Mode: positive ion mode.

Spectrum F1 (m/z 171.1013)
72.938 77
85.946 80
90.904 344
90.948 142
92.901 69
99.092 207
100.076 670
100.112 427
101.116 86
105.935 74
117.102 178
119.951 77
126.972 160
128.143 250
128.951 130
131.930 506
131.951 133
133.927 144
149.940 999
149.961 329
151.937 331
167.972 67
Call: Ion formula probably C9H15O3+. The call may need more than this one scan. Some main peaks are unassigned, so the spectrum may be mixed. tR 0.6 min.

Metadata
Organism or sample type: Homo sapiens
Instrument: Q Exactive
Material: blood plasma
Dataset: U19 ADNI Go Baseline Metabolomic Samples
Keywords: plasma
Repository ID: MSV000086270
